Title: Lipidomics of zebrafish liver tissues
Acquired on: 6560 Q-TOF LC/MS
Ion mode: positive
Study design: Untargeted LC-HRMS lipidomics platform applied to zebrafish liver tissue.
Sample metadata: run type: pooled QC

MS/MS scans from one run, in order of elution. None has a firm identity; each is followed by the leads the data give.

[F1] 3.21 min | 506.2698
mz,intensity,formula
104.107,100,C5H14NO+
132.101,14,C6H14NO2+
184.071,32,
236.164,22,C14H22NO2+
447.191,9,C19H37KO7P+ loss of C3H9N
475.181,8,
506.266,10,C22H46KNO7P+ (precursor)
Assignment: A weak lead: LPC 14:0, C22H46NO7P, [M+K]+.

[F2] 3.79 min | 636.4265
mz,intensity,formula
83.049,9,C5H7O+
104.105,37,
184.073,100,C5H15NO4P+
337.026,6,
413.212,14,
578.272,4,
Assignment: Ion formula probably C32H63NO9P+. Likely class: Glycerophospholipids.

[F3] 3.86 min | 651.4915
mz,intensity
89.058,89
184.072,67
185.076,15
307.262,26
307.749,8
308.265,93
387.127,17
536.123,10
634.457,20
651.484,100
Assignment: Ion formula probably C37H68N2O5P+. A better scan would help confirm this.

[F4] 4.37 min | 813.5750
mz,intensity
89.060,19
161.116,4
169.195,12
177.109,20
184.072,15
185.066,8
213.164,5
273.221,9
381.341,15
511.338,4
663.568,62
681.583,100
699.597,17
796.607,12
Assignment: Small ions: 169.195 C12H25+, 89.060 C4H9O2+. Commonly read as 89.060 (polyethylene glycol unit), though other structures fit.

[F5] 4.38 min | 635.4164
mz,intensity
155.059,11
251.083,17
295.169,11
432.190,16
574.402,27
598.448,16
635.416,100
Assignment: A weak lead: PS 26:0, C32H62NO10P, [M+H-H2O]+. What was isolated is the M+1 isotope of that ion.

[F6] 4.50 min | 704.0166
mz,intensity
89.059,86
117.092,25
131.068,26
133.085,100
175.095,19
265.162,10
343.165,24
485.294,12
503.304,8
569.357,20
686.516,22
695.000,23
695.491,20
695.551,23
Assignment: Small ions: 117.092 C6H13O2+, 89.059 C4H9O2+. Commonly read as 89.059 (polyethylene glycol unit), though other structures fit.

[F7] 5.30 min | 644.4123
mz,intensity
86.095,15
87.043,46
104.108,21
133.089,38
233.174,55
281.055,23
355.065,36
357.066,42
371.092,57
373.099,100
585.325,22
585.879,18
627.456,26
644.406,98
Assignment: Small ions: 104.108 C5H14NO+, 87.043 C4H7O2+, 86.095 C5H12N+. Commonly read as 104.108 (choline), 86.095 (leucine or isoleucine immonium), though other structures fit.

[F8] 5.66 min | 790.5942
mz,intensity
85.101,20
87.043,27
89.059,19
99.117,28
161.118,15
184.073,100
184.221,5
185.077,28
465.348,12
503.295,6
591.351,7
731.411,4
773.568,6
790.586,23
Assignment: Small ions: 161.118 C8H17O3+, 99.117 C7H15+, 89.059 C4H9O2+, 87.043 C4H7O2+, 85.101 C6H13+. Commonly read as 89.059 (polyethylene glycol unit), though other structures fit.

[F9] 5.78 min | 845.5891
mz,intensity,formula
184.073,100,C5H15NO4P+
463.371,15,
709.146,10,
731.541,8,
786.440,4,
787.549,6,
828.612,9,
839.524,8,
Assignment: Ion formula probably C48H82N2O8P+.

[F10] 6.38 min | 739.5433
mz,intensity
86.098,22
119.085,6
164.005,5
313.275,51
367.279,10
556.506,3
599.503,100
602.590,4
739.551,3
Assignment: Candidate ion formulas, none certain: C41H76N2O7P+ (score 0.14, explains 79%).

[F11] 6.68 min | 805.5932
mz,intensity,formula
98.983,9,
139.051,12,
184.074,56,
199.150,7,
354.281,3,
385.277,10,
453.338,6,
478.325,5,C24H49NO6P+
623.501,5,
665.550,100,
667.488,7,
747.613,7,
782.563,5,
789.101,5,
Assignment: A weak lead: SM 41:7;O3, C46H81N2O7P, [M+H]+.

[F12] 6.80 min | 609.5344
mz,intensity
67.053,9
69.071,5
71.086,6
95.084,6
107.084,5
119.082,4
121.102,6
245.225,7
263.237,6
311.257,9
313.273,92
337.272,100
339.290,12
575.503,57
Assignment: Small ions: 121.102 C9H13+, 71.086 C5H11+.

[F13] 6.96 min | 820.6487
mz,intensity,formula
184.072,100,C9H12O4+•
186.076,23,
282.051,10,
356.067,12,
372.130,20,
565.068,11,
666.582,15,
666.616,5,
679.565,10,C38H80O7P+
680.578,6,C41H78NO6+
732.487,7,
762.565,10,C41H81NO9P+ loss of C4H10
Assignment: A weak lead: PS O-39:0, C45H90NO9P, [M+H]+.

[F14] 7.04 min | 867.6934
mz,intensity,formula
184.072,100,
549.456,13,C31H62N2NaO4+
562.418,36,C28H62NNaO6P+
750.564,24,
Assignment: Ion formula probably C48H97N2NaO7P+. Another ion of the same compound would help confirm this.

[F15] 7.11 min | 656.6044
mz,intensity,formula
313.271,40,C19H37O3+
491.388,34,
656.595,100,C41H79NNaO3+ (precursor)
Assignment: Likely the lipid Cer 41:2;O2 (C41H79NO3, [M+Na]+). Another ion of the same compound would help confirm this.
